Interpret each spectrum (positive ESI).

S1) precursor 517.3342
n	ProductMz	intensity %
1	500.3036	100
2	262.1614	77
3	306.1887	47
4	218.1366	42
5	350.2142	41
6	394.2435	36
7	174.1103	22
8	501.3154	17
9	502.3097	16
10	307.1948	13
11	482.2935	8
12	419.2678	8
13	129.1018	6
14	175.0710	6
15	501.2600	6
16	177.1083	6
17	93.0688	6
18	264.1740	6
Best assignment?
Best ion formula, uncertain: C22H49N2O11+. Estimated probability 0.69. Observed at 2.7 min.
Fragment ions: 93.0688: C7H9+; 129.1018: C6H13N2O+; 174.1103: C8H16NO3+; 175.0710: C6H11N2O4+; 218.1366: C10H20NO4+; 262.1614: C19H20N+; 264.1740: C19H22N+; 419.2678: C21H39O8+ (loss of CH10N2O3); 482.2935: C22H44NO10+ (loss of H2O + NH3); 500.3036: C22H46NO11+ (loss of NH3)
Structure candidates for C22H45NO11 [M+NH4]+, most likely first: CC(=O)N(CCOCCOCCOCCOCCO)CCOCCOCCOCCOCCO (in silico) (14%); CC(=O)NCCOCCOCCOCCOCCOCCOCCOCCOCCOCCO (in silico) (3%); something else (83%)

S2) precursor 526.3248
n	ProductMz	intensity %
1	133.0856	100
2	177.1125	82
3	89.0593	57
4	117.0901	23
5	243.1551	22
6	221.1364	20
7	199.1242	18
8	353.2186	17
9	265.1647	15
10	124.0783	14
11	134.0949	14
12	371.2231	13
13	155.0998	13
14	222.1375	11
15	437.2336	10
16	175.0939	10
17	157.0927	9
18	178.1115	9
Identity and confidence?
By mass alone: 89.0593 C4H9O2+. Possible markers: 89.0593 (polyethylene glycol unit). Observed at 3.8 min.

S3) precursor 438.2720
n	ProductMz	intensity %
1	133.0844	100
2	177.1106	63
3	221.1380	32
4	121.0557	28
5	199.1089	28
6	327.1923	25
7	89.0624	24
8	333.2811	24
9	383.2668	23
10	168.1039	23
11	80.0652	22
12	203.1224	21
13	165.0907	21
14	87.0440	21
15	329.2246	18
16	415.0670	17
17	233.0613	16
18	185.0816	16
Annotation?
By mass alone: 87.0440 C4H7O2+. Observed at 3.7 min.

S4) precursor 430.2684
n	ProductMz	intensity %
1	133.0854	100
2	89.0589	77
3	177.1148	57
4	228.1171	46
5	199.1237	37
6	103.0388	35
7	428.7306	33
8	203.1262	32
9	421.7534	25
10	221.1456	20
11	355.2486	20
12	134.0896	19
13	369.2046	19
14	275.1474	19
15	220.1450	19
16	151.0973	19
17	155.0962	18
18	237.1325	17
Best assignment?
By mass alone: 89.0589 C4H9O2+. Possible markers: 89.0589 (polyethylene glycol unit). Observed at 3.3 min.

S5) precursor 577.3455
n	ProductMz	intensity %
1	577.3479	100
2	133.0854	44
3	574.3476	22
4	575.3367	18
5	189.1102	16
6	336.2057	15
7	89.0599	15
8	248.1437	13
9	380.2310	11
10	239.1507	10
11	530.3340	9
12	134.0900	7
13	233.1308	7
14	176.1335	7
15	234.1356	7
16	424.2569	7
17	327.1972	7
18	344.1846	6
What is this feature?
Best ion formula, uncertain: C25H53O14+. This ion alone may not settle the call. Observed at 2.8 min.

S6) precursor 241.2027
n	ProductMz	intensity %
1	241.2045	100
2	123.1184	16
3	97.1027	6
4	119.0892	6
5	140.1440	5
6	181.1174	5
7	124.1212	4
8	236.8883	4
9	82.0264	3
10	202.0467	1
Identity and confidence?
By mass alone: 140.1440 C9H18N+, 123.1184 C9H15+, 97.1027 C7H13+. Observed at 3.5 min.

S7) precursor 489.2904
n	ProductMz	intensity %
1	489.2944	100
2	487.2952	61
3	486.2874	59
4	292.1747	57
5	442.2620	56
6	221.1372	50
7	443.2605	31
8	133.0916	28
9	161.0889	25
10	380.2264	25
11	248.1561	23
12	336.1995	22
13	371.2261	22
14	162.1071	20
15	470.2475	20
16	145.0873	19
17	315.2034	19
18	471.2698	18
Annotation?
The ion is C21H45O12+. This ion alone may not settle the call. Some main peaks are unassigned, so the spectrum may be mixed. Observed at 2.6 min.

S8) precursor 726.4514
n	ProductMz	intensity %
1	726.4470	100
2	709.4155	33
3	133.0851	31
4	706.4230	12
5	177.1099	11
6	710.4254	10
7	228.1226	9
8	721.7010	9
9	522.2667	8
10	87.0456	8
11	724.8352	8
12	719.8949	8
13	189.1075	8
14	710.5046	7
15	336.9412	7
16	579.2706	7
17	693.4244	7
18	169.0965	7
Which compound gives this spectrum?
By mass alone: 87.0456 C4H7O2+. Observed at 3.0 min.

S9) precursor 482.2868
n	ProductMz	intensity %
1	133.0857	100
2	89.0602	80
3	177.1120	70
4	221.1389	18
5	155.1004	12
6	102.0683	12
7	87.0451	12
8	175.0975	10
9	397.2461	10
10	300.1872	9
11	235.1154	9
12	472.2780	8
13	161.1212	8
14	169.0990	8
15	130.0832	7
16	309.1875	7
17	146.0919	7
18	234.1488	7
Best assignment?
Tentative formulas, best first: C24H40N3O7+ (82% of fragment height). By mass alone: 89.0602 C4H9O2+, 87.0451 C4H7O2+. Possible markers: 89.0602 (polyethylene glycol unit). Observed at 3.7 min.

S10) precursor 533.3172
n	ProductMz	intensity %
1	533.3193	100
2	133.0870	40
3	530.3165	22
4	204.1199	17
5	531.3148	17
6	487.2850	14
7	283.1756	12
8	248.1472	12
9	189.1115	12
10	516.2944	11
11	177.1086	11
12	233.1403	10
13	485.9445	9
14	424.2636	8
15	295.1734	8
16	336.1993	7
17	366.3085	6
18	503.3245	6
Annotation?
Best ion formula, uncertain: C23H49O13+. This ion alone may not settle the call. Observed at 2.7 min.

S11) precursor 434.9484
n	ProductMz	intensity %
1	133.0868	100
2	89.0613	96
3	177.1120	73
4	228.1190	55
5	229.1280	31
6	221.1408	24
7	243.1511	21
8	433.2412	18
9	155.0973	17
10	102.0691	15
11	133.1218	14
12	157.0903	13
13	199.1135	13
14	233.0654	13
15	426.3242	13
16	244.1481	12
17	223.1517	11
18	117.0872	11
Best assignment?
Tentative formulas, best first: C12H17BrKN2O4S2+ (51% of fragment height). By mass alone: 133.1218 C7H17O2+, 89.0613 C4H9O2+. Possible markers: 89.0613 (polyethylene glycol unit). Observed at 3.6 min.

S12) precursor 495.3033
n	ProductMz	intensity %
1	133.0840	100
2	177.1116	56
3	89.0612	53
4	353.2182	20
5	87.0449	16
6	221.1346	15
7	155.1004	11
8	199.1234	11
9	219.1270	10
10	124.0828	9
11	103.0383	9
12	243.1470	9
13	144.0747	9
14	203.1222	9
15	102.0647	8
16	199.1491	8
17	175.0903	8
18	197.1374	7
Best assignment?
By mass alone: 144.0747 C5H10N3O2+, 103.0383 C4H7O3+, 89.0612 C4H9O2+, 87.0449 C4H7O2+. Possible markers: 89.0612 (polyethylene glycol unit). Observed at 3.8 min.

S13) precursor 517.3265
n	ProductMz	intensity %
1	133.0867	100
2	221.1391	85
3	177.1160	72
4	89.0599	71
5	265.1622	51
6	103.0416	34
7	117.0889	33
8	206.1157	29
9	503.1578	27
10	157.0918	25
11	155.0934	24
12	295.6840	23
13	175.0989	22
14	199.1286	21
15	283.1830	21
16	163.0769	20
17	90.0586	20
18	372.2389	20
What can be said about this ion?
By mass alone: 89.0599 C4H9O2+. Possible markers: 89.0599 (polyethylene glycol unit). Observed at 3.8 min.

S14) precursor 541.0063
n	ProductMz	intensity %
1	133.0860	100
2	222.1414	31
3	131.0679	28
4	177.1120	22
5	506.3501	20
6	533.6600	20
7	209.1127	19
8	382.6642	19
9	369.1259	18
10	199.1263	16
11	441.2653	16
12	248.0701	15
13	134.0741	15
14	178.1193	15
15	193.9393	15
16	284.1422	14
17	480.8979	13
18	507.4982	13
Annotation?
Not annotated. Observed at 3.9 min.

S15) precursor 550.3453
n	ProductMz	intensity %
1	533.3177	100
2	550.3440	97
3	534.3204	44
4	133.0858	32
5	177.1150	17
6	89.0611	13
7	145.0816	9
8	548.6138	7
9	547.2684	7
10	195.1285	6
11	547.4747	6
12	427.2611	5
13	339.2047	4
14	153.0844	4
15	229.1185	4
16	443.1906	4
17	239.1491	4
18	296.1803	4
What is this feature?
Losses from the precursor: NH3 to 533.3177. By mass alone: 89.0611 C4H9O2+. Observed at 2.6 min.

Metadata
Organism: Homo sapiens
Mass spectrometer: maXis
Preparation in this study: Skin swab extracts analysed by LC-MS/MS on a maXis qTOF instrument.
Material: skin swab extract
Project: skin swabs
